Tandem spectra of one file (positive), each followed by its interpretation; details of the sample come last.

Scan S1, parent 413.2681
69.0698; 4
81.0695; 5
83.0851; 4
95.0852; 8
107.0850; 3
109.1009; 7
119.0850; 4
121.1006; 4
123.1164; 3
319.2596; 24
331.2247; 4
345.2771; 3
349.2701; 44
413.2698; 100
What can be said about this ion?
By mass alone: 123.1164 C9H15+, 121.1006 C9H13+, 119.0850 C9H11+, 109.1009 C8H13+, 107.0850 C8H11+, 95.0852 C7H11+, 83.0851 C6H11+, 81.0695 C6H9+, 69.0698 C5H9+. RT = 691 s

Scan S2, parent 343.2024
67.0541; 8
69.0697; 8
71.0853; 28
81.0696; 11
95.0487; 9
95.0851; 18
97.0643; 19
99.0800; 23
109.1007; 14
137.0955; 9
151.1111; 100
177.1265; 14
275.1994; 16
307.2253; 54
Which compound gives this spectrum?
Neutral losses: HCl to 307.2253. By mass alone: 151.1111 C10H15O+, 137.0955 C9H13O+, 109.1007 C8H13+, 99.0800 C6H11O+, 97.0643 C6H9O+, 95.0851 C7H11+, 95.0487 C6H7O+, 81.0696 C6H9+, 71.0853 C5H11+, 69.0697 C5H9+, 67.0541 C5H7+. RT = 730 s

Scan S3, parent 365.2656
69.0698; 9 [C5H9+]
81.0696; 8 [C6H9+]
83.0851; 8 [C6H11+]
95.0851; 11 [C7H11+]
97.1007; 6 [C7H13+]
107.0851; 5 [C8H11+]
109.1008; 8 [C8H13+]
121.1007; 8 [C9H13+]
123.1162; 5 [C9H15+]
305.2465; 10 [C20H33O2+ loss of H5NaO2]
333.2408; 13
333.2781; 12
347.3267; 6
365.2648; 100 [C20H38NaO4+ precursor]
Annotation?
Best ion formula, uncertain: C20H38NaO4+. (p = 0.59). RT = 712 s

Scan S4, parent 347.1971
57.0700; 29 [C4H9+]
67.0542; 75 [C5H7+]
69.0698; 32 [C5H9+]
81.0696; 100 [C6H9+]
83.0853; 22 [C6H11+]
93.0694; 24 [C7H9+]
95.0852; 99 [C7H11+]
107.0851; 30 [C8H11+]
109.1009; 60 [C8H13+]
121.1008; 29 [C9H13+]
123.1165; 41 [C9H15+]
135.1165; 33 [C10H15+]
279.2310; 33 [C18H31O2+ loss of CHKO]
293.2473; 23
What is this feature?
Best ion formula, uncertain: C19H32KO3+. This ion alone may not settle the call. (p = 0.77). RT = 693 s

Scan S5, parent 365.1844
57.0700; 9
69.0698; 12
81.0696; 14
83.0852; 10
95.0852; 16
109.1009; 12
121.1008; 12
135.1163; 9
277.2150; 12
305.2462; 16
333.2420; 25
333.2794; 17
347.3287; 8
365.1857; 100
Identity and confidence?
By mass alone: 135.1163 C10H15+, 121.1008 C9H13+, 109.1009 C8H13+, 95.0852 C7H11+, 83.0852 C6H11+, 81.0696 C6H9+, 69.0698 C5H9+, 57.0700 C4H9+. RT = 711 s

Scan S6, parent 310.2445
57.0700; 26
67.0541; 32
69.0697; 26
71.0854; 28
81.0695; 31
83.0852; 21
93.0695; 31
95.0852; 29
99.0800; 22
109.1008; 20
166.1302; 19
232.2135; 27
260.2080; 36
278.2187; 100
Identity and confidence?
Ion formula C19H33O3+; adduct and structure open. The selected precursor is its M+1 isotope peak. (p = 0.96). RT = 700 s

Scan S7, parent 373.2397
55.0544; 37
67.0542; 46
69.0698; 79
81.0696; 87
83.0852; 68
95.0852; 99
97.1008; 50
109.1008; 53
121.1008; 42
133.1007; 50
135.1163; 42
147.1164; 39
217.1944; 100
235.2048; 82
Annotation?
Tentative formulas, best first: C20H37O4S+ (100% of fragment height). If right, neutral C20H36O4S, [M+H]+. Under C20H37O4S+: peaks explained: 235.2048 C16H27O+, 217.1944 C16H25+, 147.1164 C11H15+, 135.1163 C10H15+, 133.1007 C10H13+, 121.1008 C9H13+, 109.1008 C8H13+, 97.1008 C7H13+, 95.0852 C7H11+, 83.0852 C6H11+, 81.0696 C6H9+, 69.0698 C5H9+, 67.0542 C5H7+, 55.0544 C4H7+. RT = 708 s

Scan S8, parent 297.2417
57.0700; 39 [C4H9+]
67.0541; 53 [C5H7+]
69.0697; 72 [C5H9+]
81.0696; 100 [C6H9+]
83.0852; 74 [C6H11+]
93.0695; 33 [C7H9+]
95.0851; 92 [C7H11+]
97.1008; 54 [C7H13+]
107.0851; 41 [C8H11+ loss of C10H22O3]
109.1008; 49 [C8H13+ loss of C10H20O3]
121.1008; 58 [C9H13+ loss of C9H20O3]
135.1163; 55 [C10H15+ loss of C8H18O3]
149.1318; 35 [C11H17+ loss of C7H16O3]
219.2100; 38 [C16H27+ loss of C2H6O3]
What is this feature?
A weak lead: FA 18:1;O2, C18H34O4, [M+H-H2O]+. (p = 0.53). RT = 733 s

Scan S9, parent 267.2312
67.0541; 26 [C5H7+]
69.0697; 53 [C5H9+ loss of C12H22O2]
81.0696; 50 [C6H9+ loss of C11H22O2]
83.0852; 41 [C6H11+ loss of C11H20O2]
95.0851; 57 [C7H11+ loss of C10H20O2]
97.1009; 36 [C7H13+ loss of C10H18O2]
109.1008; 35 [C8H13+ loss of C9H18O2]
121.1008; 28 [C9H13+ loss of C8H18O2]
133.1007; 31 [C10H13+ loss of C7H18O2]
135.1163; 26 [C10H15+ loss of C7H16O2]
147.1163; 25
161.1320; 25
217.1943; 100 [C16H25+ loss of CH6O2]
235.2048; 80 [C16H27O+ loss of CH4O]
Identity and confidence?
Ion formula C17H31O2+; adduct and structure open. (p = 1.00). RT = 720 s

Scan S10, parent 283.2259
67.0541; 26 [C5H7+]
81.0696; 40 [C6H9+]
85.1009; 27 [C6H13+ loss of C11H18O3]
93.0696; 23 [C7H9+ loss of C10H22O3]
95.0852; 47 [C7H11+ loss of C10H20O3]
97.1008; 27 [C7H13+ loss of C10H18O3]
109.1008; 37 [C8H13+ loss of C9H18O3]
113.0957; 36 [C7H13O+ loss of C10H18O2]
121.1007; 37 [C9H13+ loss of C8H18O3]
125.0957; 100 [C8H13O+ loss of C9H18O2]
135.1164; 26 [C10H15+ loss of C7H16O3]
155.1061; 41 [C9H15O2+ loss of C8H16O]
205.1945; 23 [C15H25+ loss of C2H6O3]
251.1996; 75 [C16H27O2+ loss of CH4O]
Annotation?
A weak lead: FA 16:2;O methyl ester, C17H30O3, [M+H]+. (p = 0.82). RT = 676 s

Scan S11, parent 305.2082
69.0697; 3 [C5H9+]
81.0695; 4 [C6H9+]
93.0695; 3 [C7H9+]
95.0851; 4 [C7H11+]
107.0852; 3 [C8H11+ loss of C9H19NaO3]
109.1009; 2 [C8H13+ loss of C9H17NaO3]
112.0753; 3
119.0850; 3 [C9H11+ loss of C8H19NaO3]
121.1008; 3 [C9H13+ loss of C8H17NaO3]
135.0798; 2 [C9H11O+ loss of C8H19NaO2]
231.1367; 3
245.1891; 3 [C17H25O+ loss of H5NaO2]
273.1840; 8
305.2079; 100 [C17H30NaO3+ precursor]
Annotation?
Best ion formula, uncertain: C17H30NaO3+. (p = 0.59). RT = 672 s

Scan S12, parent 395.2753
57.0700; 2 [C4H9+]
69.0698; 2 [C5H9+]
81.0695; 2 [C6H9+]
83.0853; 2 [C6H11+]
89.0593; 16
90.0627; 4
95.0852; 2 [C7H11+]
97.1006; 1 [C7H13+]
109.1009; 2 [C8H13+]
133.0854; 6
134.0889; 3
195.1220; 10 [C8H19O5+]
196.1254; 6
395.2752; 100 [C21H40NaO5+ precursor]
What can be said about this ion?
A weak lead: MG 18:1;O, C21H40O5, [M+Na]+. (p = 0.54). RT = 701 s

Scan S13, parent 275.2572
57.0700; 71 [C4H9+]
71.0854; 56 [C5H11+]
81.0696; 5 [C6H9+ loss of C10H26O3]
85.1009; 34 [C6H13+ loss of C10H22O3]
89.0593; 100
93.0695; 5 [C7H9+ loss of C9H26O3]
95.0852; 5 [C7H11+ loss of C9H24O3]
105.0698; 4
107.0699; 76 [C4H11O3+ loss of C12H24]
119.0851; 4
147.1162; 4
159.1159; 4
177.1269; 6
257.1891; 4
Which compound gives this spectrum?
[M+H]+ of C16H34O3; probably 2-(2-dodecoxyethoxy)ethanol, CCCCCCCCCCCCOCCOCCO or a near isomer. Class: Organooxygen compounds. (p = 0.75). RT = 689 s.
Candidates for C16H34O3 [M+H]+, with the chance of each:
- 2-(2-dodecoxyethoxy)ethanol, CCCCCCCCCCCCOCCOCCO (0.75)
- not listed (0.25)

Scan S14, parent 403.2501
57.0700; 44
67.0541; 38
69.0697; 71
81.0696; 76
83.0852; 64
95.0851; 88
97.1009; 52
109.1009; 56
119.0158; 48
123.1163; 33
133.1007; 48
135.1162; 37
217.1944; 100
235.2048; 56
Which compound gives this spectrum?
Tentative formulas, best first: C21H39O5S+ (100% of fragment height). By mass alone: 135.1162 C10H15+, 133.1007 C10H13+, 123.1163 C9H15+, 109.1009 C8H13+, 97.1009 C7H13+, 95.0851 C7H11+, 83.0852 C6H11+, 81.0696 C6H9+, 69.0697 C5H9+, 67.0541 C5H7+, 57.0700 C4H9+. RT = 683 s

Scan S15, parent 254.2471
57.0700; 33 [C4H9+ loss of C12H23NO]
69.0697; 50 [C5H9+ loss of C11H23NO]
71.0854; 19 [C5H11+ loss of C11H21NO]
81.0696; 26 [C6H9+ loss of C10H23NO]
83.0852; 68 [C6H11+ loss of C10H21NO]
95.0851; 22 [C7H11+ loss of C9H21NO]
97.1008; 46 [C7H13+ loss of C9H19NO]
100.0753; 20 [C5H10NO+ loss of C11H22]
114.0911; 20 [C6H12NO+ loss of C10H20]
121.1008; 20 [C9H13+ loss of C7H19NO]
135.1163; 23 [C10H15+ loss of C6H17NO]
219.2099; 38 [C16H27+ loss of H2O + NH3]
237.2203; 27 [C16H29O+ loss of NH3]
254.2469; 100 [C16H32NO+ precursor]
What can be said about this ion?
C16H32NO+; most likely C16H31NO as [M+H]+. No structure assigned. (p = 0.75). RT = 684 s

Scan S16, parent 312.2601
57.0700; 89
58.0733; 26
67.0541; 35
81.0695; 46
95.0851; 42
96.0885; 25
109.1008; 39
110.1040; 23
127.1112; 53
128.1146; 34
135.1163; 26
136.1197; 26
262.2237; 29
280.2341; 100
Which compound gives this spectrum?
Ion formula C19H35O3+; adduct and structure open. The selected precursor is its M+1 isotope peak. (p = 0.92). RT = 696 s

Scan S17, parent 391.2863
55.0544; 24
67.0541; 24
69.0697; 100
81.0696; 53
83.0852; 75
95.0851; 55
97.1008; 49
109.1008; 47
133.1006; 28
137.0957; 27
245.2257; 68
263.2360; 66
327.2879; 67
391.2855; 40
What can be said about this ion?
Tentative formulas, best first: C21H43O4S+ (100% of fragment height). By mass alone: 137.0957 C9H13O+, 133.1006 C10H13+, 109.1008 C8H13+, 97.1008 C7H13+, 95.0851 C7H11+, 83.0852 C6H11+, 81.0696 C6H9+, 69.0697 C5H9+, 67.0541 C5H7+, 55.0544 C4H7+. RT = 690 s

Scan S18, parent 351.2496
55.0544; 6 [C4H7+]
69.0697; 13 [C5H9+]
81.0696; 11 [C6H9+]
83.0852; 11 [C6H11+]
95.0851; 13 [C7H11+]
97.1008; 10 [C7H13+]
107.0851; 6 [C8H11+]
109.1008; 9 [C8H13+]
121.1008; 6 [C9H13+]
123.1167; 6 [C9H15+]
210.1090; 6
211.1127; 6
319.2617; 11
351.2496; 100 [C19H36NaO4+ precursor]
Identity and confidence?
A weak lead: MG 16:1, C19H36O4, [M+Na]+. (p = 0.51). RT = 728 s

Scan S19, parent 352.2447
67.0541; 10 [C5H7+]
81.0182; 100 [CH5O4+]
81.0696; 17 [C6H9+]
94.0259; 24 [C3H5NNaO+]
95.0851; 17 [C7H11+]
108.0416; 8 [C4H7NNaO+]
109.1008; 11 [C8H13+]
150.0883; 16 [C7H13NNaO+]
165.1116; 14 [C7H17O4+ loss of C11H18NNa]
180.0988; 10 [C8H15NNaO2+ loss of C10H20O2]
194.1144; 58 [C9H17NNaO2+ loss of C9H18O2]
210.1086; 13 [C9H17NNaO3+ loss of C9H18O]
292.2620; 22
335.2935; 12
Annotation?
C18H35NNaO4+; most likely C18H35NO4 as [M+Na]+. No structure assigned. (p = 0.73). RT = 705 s.
Candidates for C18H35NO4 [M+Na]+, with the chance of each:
- CCCCCCCCC1OOC(CCCCCCCC(N)=O)O1 (in silico) (0.19)
- not listed (0.81)

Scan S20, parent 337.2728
55.0544; 42 [C4H7+]
67.0541; 27 [C5H7+]
69.0697; 100 [C5H9+]
81.0696; 61 [C6H9+]
83.0852; 75 [C6H11+]
95.0851; 61 [C7H11+]
97.1008; 57 [C7H13+]
107.0851; 27 [C8H11+]
109.1008; 41 [C8H13+]
121.1007; 31 [C9H13+]
123.1163; 30 [C9H15+]
135.1163; 24 [C10H15+]
277.2513; 31 [C19H33O+ loss of C2H4O2]
305.2461; 60 [C20H33O2+ loss of CH4O]
Identity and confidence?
Likely the lipid MG 18:2 (C21H38O4, [M+H-H2O]+). (p = 0.87). RT = 713 s

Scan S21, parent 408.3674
57.0700; 25 [C4H9+]
71.0854; 25 [C5H11+]
73.0644; 4 [C4H9O+]
83.0851; 4 [C6H11+]
85.1008; 18 [C6H13+]
89.0593; 100
101.0956; 5 [C6H13O+]
107.0698; 7 [C4H11O3+]
133.0854; 31
145.1218; 6 [C8H17O2+]
151.0963; 4
177.1117; 8
195.1220; 34 [C8H19O5+]
391.3399; 19 [C22H47O5+ loss of NH3]
What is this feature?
Tentatively 2-[2-[2-(2-tetradecoxyethoxy)ethoxy]ethoxy]ethanol, CCCCCCCCCCCCCCOCCOCCOCCOCCO or a related isomer (C22H46O5, [M+NH4]+). Class: Organooxygen compounds. (p = 0.69). RT = 733 s.
Candidates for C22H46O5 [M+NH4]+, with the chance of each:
- 2-[2-[2-(2-tetradecoxyethoxy)ethoxy]ethoxy]ethanol, CCCCCCCCCCCCCCOCCOCCOCCOCCO (0.69)
- not listed (0.31)

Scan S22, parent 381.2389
57.0698; 77 [C4H9+]
69.0698; 87 [C5H9+]
71.0852; 50 [C5H11+]
81.0695; 65 [C6H9+]
83.0851; 67 [C6H11+]
95.0852; 99 [C7H11+]
97.1007; 49 [C7H13+]
107.0849; 49 [C8H11+]
109.1009; 100 [C8H13+]
113.0593; 47 [C6H9O2+]
121.1006; 73 [C9H13+]
123.1164; 85 [C9H15+]
331.2617; 51
349.2718; 73
Best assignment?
C20H38KO4+; most likely C20H38O4 as [M+K]+. No structure assigned. This ion alone may not settle the call. (p = 0.76). RT = 703 s

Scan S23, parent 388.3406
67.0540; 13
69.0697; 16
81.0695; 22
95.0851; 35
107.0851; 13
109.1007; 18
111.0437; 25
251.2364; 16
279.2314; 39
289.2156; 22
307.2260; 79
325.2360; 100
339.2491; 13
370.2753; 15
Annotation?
Best ion formula, uncertain: C22H46NO4+. This ion alone may not settle the call. Much of the strong signal is not assigned to this ion. RT = 700 s

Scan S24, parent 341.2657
57.0700; 47 [C4H9+]
67.0541; 7 [C5H7+]
71.0854; 10 [C5H11+]
81.0696; 7 [C6H9+]
83.0852; 9 [C6H11+]
93.0696; 5 [C7H9+]
109.1008; 8 [C8H13+]
127.1113; 20 [C8H15O+]
135.0799; 5
141.1269; 8 [C9H17O+]
277.2150; 10
291.2307; 4
309.2416; 6
341.2650; 100 [C18H38NaO4+ precursor]
Best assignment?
Tentatively Triethylene Glycol Monododecyl Ether, CCCCCCCCCCCCOCCOCCOCCO or a related isomer (C18H38O4, [M+Na]+). Class: Organooxygen compounds. This ion alone may not settle the call. (p = 0.65). RT = 689 s

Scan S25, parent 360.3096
57.0700; 58 [C4H9+]
67.0542; 25 [C5H7+]
71.0489; 25 [C4H7O+]
83.0851; 29 [C6H11+]
91.0538; 22 [C7H7+]
95.0851; 24 [C7H11+]
109.1008; 53 [C8H13+]
119.0851; 48 [C9H11+]
127.1113; 67 [C8H15O+]
137.0956; 100 [C9H13O+]
169.1216; 49 [C10H17O2+ loss of C10H25NO2]
201.1478; 93 [C11H21O3+ loss of C9H21NO]
279.2308; 86 [C18H31O2+ loss of C2H11NO2]
311.2553; 29
What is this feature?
C20H42NO4+; most likely C20H38O4 as [M+NH4]+. No structure assigned. (p = 0.87). RT = 696 s

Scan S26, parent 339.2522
67.0542; 14 [C5H7+]
71.0854; 17 [C5H11+]
81.0696; 22 [C6H9+]
83.0852; 26 [C6H11+]
89.0416; 100
93.0695; 17 [C7H9+]
95.0851; 29 [C7H11+]
97.1008; 14 [C7H13+]
107.0851; 14 [C8H11+]
109.1008; 25 [C8H13+]
119.0852; 15 [C9H11+]
121.1006; 17 [C9H13+]
137.0955; 27 [C9H13O+]
307.2266; 24
Which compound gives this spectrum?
Ion formula C20H35O4+; adduct and structure open. (p = 1.00). RT = 723 s

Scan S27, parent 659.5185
55.0544; 29 [C4H7+]
67.0542; 52 [C5H7+]
79.0539; 21 [C6H7+]
81.0695; 17 [C6H9+]
83.0852; 21 [C6H11+]
93.0695; 19 [C7H9+]
97.1008; 34 [C7H13+]
107.0852; 24 [C8H11+]
109.1008; 100 [C8H13+]
125.0957; 30 [C8H13O+]
135.0799; 19 [C9H11O+]
155.1060; 20 [C9H15O2+]
172.1326; 24 [C9H18NO2+]
173.1167; 74 [C9H17O3+]
Annotation?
Best ion formula, uncertain: C36H71N2O8+. This ion alone may not settle the call. (p = 0.68). RT = 679 s

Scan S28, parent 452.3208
57.0700; 20 [C4H9+ from *CCCC]
89.0593; 100 [C4H9O2+]
101.0957; 15 [C6H13O+ from *CCOCCCC]
107.0698; 19 [C4H11O3+]
111.0437; 13 [C6H7O2+]
133.0855; 10 [C6H13O3+]
145.1218; 56 [C8H17O2+ from *CCOCCOCCCC]
155.0696; 71 [C8H11O3+]
157.0852; 17 [C8H13O3+]
163.1322; 73 [C8H19O3+ from *OCCOCCOCCCC]
173.0805; 12 [C8H13O4+]
217.1063; 26 [C10H17O5+]
255.1582; 16
317.1946; 35
What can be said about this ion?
[M+NH4]+ of C22H42O8, probably Bis[2-(2-butoxyethoxy)ethyl] hexandioate, CCCCOCCOCCOC(=O)CCCCC(=O)OCCOCCOCCCC. (p = 0.71). RT = 712 s.
Candidates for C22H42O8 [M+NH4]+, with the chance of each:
- Bis[2-(2-butoxyethoxy)ethyl] hexandioate, CCCCOCCOCCOC(=O)CCCCC(=O)OCCOCCOCCCC (0.71)
- not listed (0.29)

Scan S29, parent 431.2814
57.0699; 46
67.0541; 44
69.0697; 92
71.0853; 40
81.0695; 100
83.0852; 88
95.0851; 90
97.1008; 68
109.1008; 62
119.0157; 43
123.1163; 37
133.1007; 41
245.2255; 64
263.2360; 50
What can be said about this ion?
Tentative formulas, best first: C23H43O5S+ (100% of fragment height). If right, neutral C23H42O5S, [M+H]+. Under C23H43O5S+: main product ions: 263.2360 C18H31O+, 245.2255 C18H29+, 133.1007 C10H13+, 123.1163 C9H15+, 119.0157 C4H7O2S+, 109.1008 C8H13+, 97.1008 C7H13+, 95.0851 C7H11+, 83.0852 C6H11+, 81.0695 C6H9+, 71.0853 C5H11+, 69.0697 C5H9+, 67.0541 C5H7+, 57.0699 C4H9+. RT = 713 s

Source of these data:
Source given for the study: environmental samples
Preparation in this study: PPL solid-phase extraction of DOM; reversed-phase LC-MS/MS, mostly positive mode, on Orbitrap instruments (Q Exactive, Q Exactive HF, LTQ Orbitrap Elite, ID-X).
Sample: extract: PPL solid-phase extraction; method: laboratory 16; material: algae extract 45% in marine DOM
Data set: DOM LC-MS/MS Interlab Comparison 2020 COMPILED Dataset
